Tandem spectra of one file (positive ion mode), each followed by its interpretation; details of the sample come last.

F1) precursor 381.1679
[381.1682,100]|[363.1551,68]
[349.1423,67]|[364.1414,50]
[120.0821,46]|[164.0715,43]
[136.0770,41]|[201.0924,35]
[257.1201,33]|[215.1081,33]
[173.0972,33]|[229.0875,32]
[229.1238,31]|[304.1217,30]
Ion formula probably C18H25N2O7+. This ion alone may not settle the call. Estimated probability 0.87. Eluted at 4.7 min.
Fragment ions: 120.0821 C8H10N+; 136.0770 C8H10NO+; 164.0715 C9H10NO2+; 173.0972 C12H13O+; 201.0924 C13H13O2+; 215.1081 C14H15O2+; 229.0875 C14H13O3+; 229.1238 C15H17O2+; 257.1201 C16H17O3+; 304.1217 C16H18NO5+; 349.1423 C17H21N2O6+; 364.1414 C18H22NO7+; 381.1682 C18H25N2O7+ (precursor)

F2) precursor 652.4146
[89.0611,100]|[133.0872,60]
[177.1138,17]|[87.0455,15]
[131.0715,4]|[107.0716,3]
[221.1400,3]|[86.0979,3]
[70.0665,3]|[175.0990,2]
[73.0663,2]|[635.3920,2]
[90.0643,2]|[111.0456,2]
[M+NH4]+ of C28H58O15, probably HO-PEG14-OH, OCCOCCOCCOCCOCCOCCOCCOCCOCCOCCOCCOCCOCCOCCO. Likely class: Organooxygen compounds. Estimated probability 0.84. Eluted at 4.7 min.
Candidates for C28H58O15 [M+NH4]+, with the chance of each: HO-PEG14-OH, OCCOCCOCCOCCOCCOCCOCCOCCOCCOCCOCCOCCOCCOCCO, p=84%; other, p=16%
Fragment ions: 87.0455 C4H7O2+; 89.0611 C4H9O2+ (piece *CCOCCO); 131.0715 C6H11O3+; 177.1138 C8H17O4+ (piece *CCOCCOCCOCCO)

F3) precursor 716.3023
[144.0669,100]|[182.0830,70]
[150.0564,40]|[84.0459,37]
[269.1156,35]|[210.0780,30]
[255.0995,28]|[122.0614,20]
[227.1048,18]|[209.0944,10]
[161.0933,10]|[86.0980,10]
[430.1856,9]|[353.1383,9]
Ion formula probably C30H46N5O15+. Estimated probability 0.54. Eluted at 4.7 min.
Fragment ions: 84.0459 C4H6NO+; 86.0980 C5H12N+; 122.0614 C7H8NO+; 144.0669 C6H10NO3+; 150.0564 C8H8NO2+; 161.0933 C6H13N2O3+; 182.0830 C9H12NO3+; 209.0944 C10H13N2O3+; 210.0780 C10H12NO4+; 227.1048 C10H15N2O4+; 255.0995 C11H15N2O5+; 269.1156 C12H17N2O5+; 353.1383 C16H21N2O7+; 430.1856 C18H28N3O9+

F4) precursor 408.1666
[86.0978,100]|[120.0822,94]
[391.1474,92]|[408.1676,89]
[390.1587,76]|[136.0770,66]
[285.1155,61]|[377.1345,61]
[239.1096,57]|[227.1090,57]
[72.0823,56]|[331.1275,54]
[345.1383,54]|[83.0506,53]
Ion formula probably C20H26NO8+. Estimated probability 0.81. Eluted at 4.8 min.
Fragment ions: 83.0506 C5H7O+; 227.1090 C15H15O2+; 239.1096 C16H15O2+; 285.1155 C17H17O4+; 390.1587 C20H24NO7+; 408.1676 C20H26NO8+ (precursor)

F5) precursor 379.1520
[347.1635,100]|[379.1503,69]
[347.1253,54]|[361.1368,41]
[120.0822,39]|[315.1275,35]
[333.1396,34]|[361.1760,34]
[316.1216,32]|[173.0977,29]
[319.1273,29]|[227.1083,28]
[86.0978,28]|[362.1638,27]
By mass alone: 120.0822 C8H10N+. Possible markers: 120.0822 (phenylalanine immonium). Eluted at 4.9 min.

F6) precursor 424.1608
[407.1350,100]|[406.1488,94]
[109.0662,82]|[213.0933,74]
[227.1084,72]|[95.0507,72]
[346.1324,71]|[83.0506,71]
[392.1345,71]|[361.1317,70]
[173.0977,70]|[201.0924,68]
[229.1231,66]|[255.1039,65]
Ion formula probably C20H26NO9+. A better scan would help confirm this. Estimated probability 0.80. Eluted at 4.9 min.
Fragment ions: 83.0506 C5H7O+; 95.0507 C6H7O+; 109.0662 C7H9O+; 173.0977 C12H13O+; 201.0924 C13H13O2+; 213.0933 C14H13O2+; 227.1084 C15H15O2+; 255.1039 C16H15O3+; 346.1324 C18H20NO6+; 361.1317 C19H21O7+

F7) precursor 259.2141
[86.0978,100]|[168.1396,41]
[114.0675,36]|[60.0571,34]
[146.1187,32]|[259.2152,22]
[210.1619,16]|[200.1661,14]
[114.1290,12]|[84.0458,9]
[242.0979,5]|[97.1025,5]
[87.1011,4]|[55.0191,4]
By mass alone: 168.1396 C10H18NO+, 146.1187 C7H16NO2+, 114.1290 C7H16N+, 114.0675 C4H8N3O+. Eluted at 5.0 min.

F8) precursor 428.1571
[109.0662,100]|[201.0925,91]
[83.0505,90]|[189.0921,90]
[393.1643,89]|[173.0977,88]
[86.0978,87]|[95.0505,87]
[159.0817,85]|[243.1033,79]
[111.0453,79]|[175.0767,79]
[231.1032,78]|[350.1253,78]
Ion formula probably C19H26NO10+. Estimated probability 0.84. Eluted at 5.0 min.
Fragment ions: 83.0505 C5H7O+; 95.0505 C6H7O+; 109.0662 C7H9O+; 111.0453 C6H7O2+; 159.0817 C11H11O+; 173.0977 C12H13O+; 175.0767 C11H11O2+; 189.0921 C12H13O2+; 201.0925 C13H13O2+; 231.1032 C14H15O3+; 243.1033 C15H15O3+

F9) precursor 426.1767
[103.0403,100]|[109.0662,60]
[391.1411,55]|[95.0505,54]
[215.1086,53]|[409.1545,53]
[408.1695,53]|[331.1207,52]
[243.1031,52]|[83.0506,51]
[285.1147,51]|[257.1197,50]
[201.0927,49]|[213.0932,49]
Ion formula probably C20H28NO9+. A better scan would help confirm this. Estimated probability 0.85. Eluted at 5.1 min.
Fragment ions: 83.0506 C5H7O+; 95.0505 C6H7O+; 103.0403 C4H7O3+; 109.0662 C7H9O+; 201.0927 C13H13O2+; 213.0932 C14H13O2+; 215.1086 C14H15O2+; 243.1031 C15H15O3+; 257.1197 C16H17O3+; 285.1147 C17H17O4+; 331.1207 C18H19O6+; 391.1411 C20H23O8+; 408.1695 C20H26NO8+; 409.1545 C20H25O9+

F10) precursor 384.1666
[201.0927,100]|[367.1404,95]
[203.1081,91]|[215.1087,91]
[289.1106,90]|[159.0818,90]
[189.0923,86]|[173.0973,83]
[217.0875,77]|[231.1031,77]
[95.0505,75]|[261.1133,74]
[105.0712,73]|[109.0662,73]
Ion formula probably C18H26NO8+. Estimated probability 0.86. Eluted at 5.4 min.
Fragment ions: 95.0505 C6H7O+; 105.0712 C8H9+; 109.0662 C7H9O+; 159.0818 C11H11O+; 173.0973 C12H13O+; 189.0923 C12H13O2+; 201.0927 C13H13O2+; 203.1081 C13H15O2+; 215.1087 C14H15O2+; 217.0875 C13H13O3+; 231.1031 C14H15O3+; 289.1106 C16H17O5+

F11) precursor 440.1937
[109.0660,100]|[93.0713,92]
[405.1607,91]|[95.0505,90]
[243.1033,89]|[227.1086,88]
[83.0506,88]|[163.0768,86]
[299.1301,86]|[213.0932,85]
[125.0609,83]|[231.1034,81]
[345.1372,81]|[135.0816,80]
Ion formula probably C21H30NO9+. Estimated probability 0.80. Eluted at 5.4 min.
Candidates for C21H26O9 [M+NH4]+, with the chance of each: Piptocarphin a, C=C(C)C(=O)OC1CC(C)(O)C2(O)CCC(C)(C=C3OC(=O)C(COC(C)=O)=C31)O2, p=33%; CC(=O)OCC12C(C=C(C)C(=O)C1OC(C)=O)OC1C(OC(C)=O)CC2(C)C12CO2, p=11%; other, p=56%
Fragment ions: 83.0506 C5H7O+; 93.0713 C7H9+; 95.0505 C6H7O+; 109.0660 C7H9O+; 125.0609 C7H9O2+; 163.0768 C10H11O2+; 213.0932 C14H13O2+; 227.1086 C15H15O2+; 231.1034 C14H15O3+; 243.1033 C15H15O3+; 299.1301 C18H19O4+; 345.1372 C19H21O6+

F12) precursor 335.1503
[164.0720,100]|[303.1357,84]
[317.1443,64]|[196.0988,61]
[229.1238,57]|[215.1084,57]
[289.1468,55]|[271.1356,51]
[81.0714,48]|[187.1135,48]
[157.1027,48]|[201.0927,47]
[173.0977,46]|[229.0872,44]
Ion C18H23O6+, likely [M+H]+ of C18H22O6; structure open. Estimated probability 0.84. Eluted at 5.5 min.
Fragment ions: 81.0714 C6H9+; 157.1027 C12H13+; 173.0977 C12H13O+; 187.1135 C13H15O+; 201.0927 C13H13O2+; 215.1084 C14H15O2+; 229.0872 C14H13O3+; 229.1238 C15H17O2+; 271.1356 C17H19O3+; 289.1468 C17H21O4+

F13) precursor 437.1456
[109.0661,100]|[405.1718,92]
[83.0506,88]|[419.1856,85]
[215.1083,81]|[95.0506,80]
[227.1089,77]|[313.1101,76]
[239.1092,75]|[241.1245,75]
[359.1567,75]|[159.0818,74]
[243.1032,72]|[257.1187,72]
Ion formula probably C21H25O10+. Estimated probability 0.81. Eluted at 5.6 min.
Fragment ions: 83.0506 C5H7O+; 95.0506 C6H7O+; 109.0661 C7H9O+; 159.0818 C11H11O+; 215.1083 C14H15O2+; 227.1089 C15H15O2+; 239.1092 C16H15O2+; 241.1245 C16H17O2+; 243.1032 C15H15O3+; 257.1187 C16H17O3+; 313.1101 C18H17O5+

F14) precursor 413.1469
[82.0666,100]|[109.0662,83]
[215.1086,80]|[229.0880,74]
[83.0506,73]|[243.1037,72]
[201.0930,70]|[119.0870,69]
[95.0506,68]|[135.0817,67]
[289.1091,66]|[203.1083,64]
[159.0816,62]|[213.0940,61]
Ion C19H25O10+, likely [M+H]+ of C19H24O10; structure open. Estimated probability 0.90. Eluted at 5.6 min.
Fragment ions: 83.0506 C5H7O+; 95.0506 C6H7O+; 109.0662 C7H9O+; 119.0870 C9H11+; 159.0816 C11H11O+; 201.0930 C13H13O2+; 203.1083 C13H15O2+; 215.1086 C14H15O2+; 229.0880 C14H13O3+; 243.1037 C15H15O3+; 289.1091 C16H17O5+

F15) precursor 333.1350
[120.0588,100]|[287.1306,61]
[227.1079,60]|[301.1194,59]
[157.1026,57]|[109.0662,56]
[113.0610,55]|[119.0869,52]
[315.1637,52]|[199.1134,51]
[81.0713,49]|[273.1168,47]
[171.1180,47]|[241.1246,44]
Ion C18H21O6+, likely [M+H]+ of C18H20O6; structure open. Estimated probability 0.88. Eluted at 5.7 min.
Fragment ions: 81.0713 C6H9+; 109.0662 C7H9O+; 113.0610 C6H9O2+; 119.0869 C9H11+; 120.0588 C8H8O+•; 157.1026 C12H13+; 171.1180 C13H15+; 199.1134 C14H15O+; 227.1079 C15H15O2+; 241.1246 C16H17O2+; 287.1306 C17H19O4+

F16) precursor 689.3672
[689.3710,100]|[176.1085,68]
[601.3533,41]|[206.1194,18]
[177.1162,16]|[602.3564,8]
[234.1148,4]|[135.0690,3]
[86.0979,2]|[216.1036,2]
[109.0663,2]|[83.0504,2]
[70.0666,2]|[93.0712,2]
Formula candidates: C36H53N2O11+ (83% of fragment height). Eluted at 6.0 min.

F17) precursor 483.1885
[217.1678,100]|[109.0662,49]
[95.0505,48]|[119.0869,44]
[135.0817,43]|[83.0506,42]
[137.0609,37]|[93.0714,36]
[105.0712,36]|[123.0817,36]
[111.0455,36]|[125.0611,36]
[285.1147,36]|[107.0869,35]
Ion formula C23H31O11+; adduct and structure open. This ion alone may not settle the call. Estimated probability 0.94. Eluted at 6.4 min.
Fragment ions: 83.0506 C5H7O+; 93.0714 C7H9+; 95.0505 C6H7O+; 105.0712 C8H9+; 107.0869 C8H11+; 109.0662 C7H9O+; 111.0455 C6H7O2+; 119.0869 C9H11+; 125.0611 C7H9O2+; 137.0609 C8H9O2+; 285.1147 C17H17O4+

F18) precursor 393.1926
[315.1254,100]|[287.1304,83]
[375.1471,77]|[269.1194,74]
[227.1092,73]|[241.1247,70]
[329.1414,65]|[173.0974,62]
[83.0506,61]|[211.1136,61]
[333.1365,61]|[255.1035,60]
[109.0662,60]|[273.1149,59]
Ion C21H29O7+, likely [M+H]+ of C21H28O7; structure open. Estimated probability 0.87. Eluted at 6.6 min.
Fragment ions: 83.0506 C5H7O+; 109.0662 C7H9O+; 173.0974 C12H13O+; 211.1136 C15H15O+; 227.1092 C15H15O2+; 241.1247 C16H17O2+; 273.1149 C16H17O4+; 287.1304 C17H19O4+; 315.1254 C18H19O5+; 329.1414 C19H21O5+; 333.1365 C18H21O6+

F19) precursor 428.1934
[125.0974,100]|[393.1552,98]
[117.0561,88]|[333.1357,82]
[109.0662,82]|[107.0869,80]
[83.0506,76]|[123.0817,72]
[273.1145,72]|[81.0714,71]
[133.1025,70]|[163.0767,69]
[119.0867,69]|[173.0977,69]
Likely calcium adduct ion: CaC14H34N3O9+. Estimated probability 0.55. Eluted at 6.7 min.

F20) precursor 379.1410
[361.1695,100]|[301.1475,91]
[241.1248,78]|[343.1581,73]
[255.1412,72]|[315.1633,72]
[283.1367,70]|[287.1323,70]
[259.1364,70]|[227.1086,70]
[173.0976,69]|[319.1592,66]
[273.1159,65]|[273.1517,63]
Likely calcium adduct ion: CaC14H26N3O5Na+. Estimated probability 0.53. Eluted at 6.9 min.

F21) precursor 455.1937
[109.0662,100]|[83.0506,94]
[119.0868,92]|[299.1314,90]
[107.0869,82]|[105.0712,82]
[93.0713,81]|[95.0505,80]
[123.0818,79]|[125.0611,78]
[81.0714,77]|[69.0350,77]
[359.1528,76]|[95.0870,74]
Ion C22H31O10+, likely [M+H]+ of C22H30O10; structure open. Estimated probability 0.83. Eluted at 6.9 min.
Fragment ions: 69.0350 C4H5O+; 81.0714 C6H9+; 83.0506 C5H7O+; 93.0713 C7H9+; 95.0505 C6H7O+; 95.0870 C7H11+; 105.0712 C8H9+; 107.0869 C8H11+; 109.0662 C7H9O+; 119.0868 C9H11+; 125.0611 C7H9O2+; 359.1528 C20H23O6+

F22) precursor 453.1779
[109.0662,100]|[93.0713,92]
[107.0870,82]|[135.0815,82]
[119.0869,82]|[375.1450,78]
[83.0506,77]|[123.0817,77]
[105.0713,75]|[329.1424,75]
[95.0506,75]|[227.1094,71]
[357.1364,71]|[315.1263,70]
Ion formula probably C22H29O10+. Estimated probability 0.81. Eluted at 7.0 min.
Fragment ions: 83.0506 C5H7O+; 93.0713 C7H9+; 95.0506 C6H7O+; 105.0713 C8H9+; 107.0870 C8H11+; 109.0662 C7H9O+; 119.0869 C9H11+; 227.1094 C15H15O2+; 315.1263 C18H19O5+; 329.1424 C19H21O5+; 357.1364 C20H21O6+

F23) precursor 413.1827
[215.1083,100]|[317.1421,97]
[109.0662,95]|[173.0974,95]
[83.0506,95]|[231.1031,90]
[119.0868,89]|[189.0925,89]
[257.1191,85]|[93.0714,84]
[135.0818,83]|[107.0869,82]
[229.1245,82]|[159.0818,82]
Ion formula probably C20H29O9+. Estimated probability 0.66. Eluted at 7.0 min.
Fragment ions: 83.0506 C5H7O+; 93.0714 C7H9+; 107.0869 C8H11+; 109.0662 C7H9O+; 119.0868 C9H11+; 159.0818 C11H11O+; 173.0974 C12H13O+; 189.0925 C12H13O2+; 215.1083 C14H15O2+; 229.1245 C15H17O2+; 231.1031 C14H15O3+; 317.1421 C18H21O5+

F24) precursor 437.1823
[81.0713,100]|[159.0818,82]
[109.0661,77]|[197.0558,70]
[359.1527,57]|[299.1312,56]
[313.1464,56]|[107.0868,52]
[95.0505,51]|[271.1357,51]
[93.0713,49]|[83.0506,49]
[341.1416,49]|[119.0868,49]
Ion C22H29O9+, likely [M+H]+ of C22H28O9; structure open. Estimated probability 0.83. Eluted at 7.4 min.
Fragment ions: 81.0713 C6H9+; 83.0506 C5H7O+; 93.0713 C7H9+; 95.0505 C6H7O+; 107.0868 C8H11+; 109.0661 C7H9O+; 119.0868 C9H11+; 159.0818 C11H11O+; 271.1357 C17H19O3+; 299.1312 C18H19O4+; 313.1464 C19H21O4+; 341.1416 C20H21O5+; 359.1527 C20H23O6+

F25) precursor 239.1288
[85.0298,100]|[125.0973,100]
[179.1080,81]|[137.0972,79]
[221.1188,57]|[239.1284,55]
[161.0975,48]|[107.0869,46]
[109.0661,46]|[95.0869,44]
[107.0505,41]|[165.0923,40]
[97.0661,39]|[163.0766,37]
Losses from the precursor: H2O to 221.1188, C2H4O2 to 179.1080, C5H8O4 to 107.0869. By mass alone: 137.0972 C9H13O+, 125.0973 C8H13O+, 109.0661 C7H9O+, 107.0869 C8H11+, 107.0505 C7H7O+, 97.0661 C6H9O+, 95.0869 C7H11+. Eluted at 7.5 min.

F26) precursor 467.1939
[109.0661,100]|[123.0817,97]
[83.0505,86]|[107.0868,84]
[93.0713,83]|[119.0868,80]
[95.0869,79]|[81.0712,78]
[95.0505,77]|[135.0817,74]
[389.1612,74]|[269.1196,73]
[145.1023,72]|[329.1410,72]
Ion C23H31O10+, likely [M+H]+ of C23H30O10; structure open. Estimated probability 0.88. Eluted at 7.7 min.
Fragment ions: 81.0712 C6H9+; 83.0505 C5H7O+; 93.0713 C7H9+; 95.0505 C6H7O+; 95.0869 C7H11+; 107.0868 C8H11+; 109.0661 C7H9O+; 119.0868 C9H11+; 269.1196 C17H17O3+; 329.1410 C19H21O5+

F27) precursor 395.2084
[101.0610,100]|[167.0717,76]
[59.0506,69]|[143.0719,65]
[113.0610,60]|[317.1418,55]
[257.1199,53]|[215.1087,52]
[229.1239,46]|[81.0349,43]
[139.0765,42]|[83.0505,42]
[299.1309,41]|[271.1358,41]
Ion formula probably C21H31O7+. Estimated probability 0.78. Eluted at 7.9 min.
Fragment ions: 59.0506 C3H7O+; 81.0349 C5H5O+; 83.0505 C5H7O+; 101.0610 C5H9O2+; 113.0610 C6H9O2+; 139.0765 C8H11O2+; 143.0719 C7H11O3+; 167.0717 C9H11O3+; 215.1087 C14H15O2+; 229.1239 C15H17O2+; 299.1309 C18H19O4+; 317.1418 C18H21O5+

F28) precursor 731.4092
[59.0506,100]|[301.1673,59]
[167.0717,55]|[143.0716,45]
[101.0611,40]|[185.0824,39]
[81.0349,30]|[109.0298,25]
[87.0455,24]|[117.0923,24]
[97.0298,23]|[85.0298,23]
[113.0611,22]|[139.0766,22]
By mass alone: 143.0716 C7H11O3+, 139.0766 C8H11O2+, 117.0923 C6H13O2+, 113.0611 C6H9O2+, 109.0298 C6H5O2+, 101.0611 C5H9O2+, 97.0298 C5H5O2+. Eluted at 8.6 min.

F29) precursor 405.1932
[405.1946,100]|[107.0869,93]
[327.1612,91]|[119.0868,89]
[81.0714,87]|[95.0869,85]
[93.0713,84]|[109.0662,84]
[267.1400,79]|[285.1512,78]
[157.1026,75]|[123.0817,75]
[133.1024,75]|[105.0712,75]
Ion C22H29O7+, likely [M+H]+ of C22H28O7; structure open. Estimated probability 0.85. Eluted at 8.9 min.
Fragment ions: 81.0714 C6H9+; 93.0713 C7H9+; 95.0869 C7H11+; 105.0712 C8H9+; 107.0869 C8H11+; 109.0662 C7H9O+; 119.0868 C9H11+; 157.1026 C12H13+; 267.1400 C18H19O2+; 285.1512 C18H21O3+; 327.1612 C20H23O4+; 405.1946 C22H29O7+ (precursor)

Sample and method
Listed for the study as a whole: Synechococcus, environmental samples
Acquired on: Q Exactive
Method: Pos mode, MS2
Dataset: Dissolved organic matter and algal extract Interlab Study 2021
Tags: Marine water, Phytoplankton
